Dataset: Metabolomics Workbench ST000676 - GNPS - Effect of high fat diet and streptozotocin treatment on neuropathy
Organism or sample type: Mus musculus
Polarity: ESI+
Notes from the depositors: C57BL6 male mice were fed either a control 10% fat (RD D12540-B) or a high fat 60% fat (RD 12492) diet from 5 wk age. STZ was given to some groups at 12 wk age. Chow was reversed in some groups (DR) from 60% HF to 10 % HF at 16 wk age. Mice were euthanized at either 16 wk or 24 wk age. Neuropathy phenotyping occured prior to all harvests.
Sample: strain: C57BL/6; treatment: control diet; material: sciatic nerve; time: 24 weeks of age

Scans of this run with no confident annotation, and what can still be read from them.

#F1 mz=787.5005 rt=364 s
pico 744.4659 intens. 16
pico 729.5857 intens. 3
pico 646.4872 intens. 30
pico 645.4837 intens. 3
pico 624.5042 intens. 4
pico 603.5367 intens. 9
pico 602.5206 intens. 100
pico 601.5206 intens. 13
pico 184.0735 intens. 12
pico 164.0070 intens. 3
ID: Tentative composition C44H77KO7P+. This ion alone may not settle the call. Estimated probability 0.56.

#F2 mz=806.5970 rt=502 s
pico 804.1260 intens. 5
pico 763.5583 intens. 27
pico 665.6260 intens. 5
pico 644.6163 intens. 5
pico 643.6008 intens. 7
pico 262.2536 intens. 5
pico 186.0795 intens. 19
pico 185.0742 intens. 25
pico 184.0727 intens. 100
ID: Tentative composition C45H86NNaO7P+. This ion alone may not settle the call. Estimated probability 0.78.
Peak assignments: 262.2536: C18H32N+; 665.6260: C44H82NaO2+; 763.5583: C43H81NaO7P+ loss of C2H5N

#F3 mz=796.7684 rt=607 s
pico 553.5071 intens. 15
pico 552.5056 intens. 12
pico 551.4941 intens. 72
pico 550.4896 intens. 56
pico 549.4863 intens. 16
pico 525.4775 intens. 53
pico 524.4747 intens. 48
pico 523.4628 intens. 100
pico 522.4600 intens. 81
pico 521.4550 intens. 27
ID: Tentative composition C50H102NO5+. Much of the strong signal is not assigned to this ion.
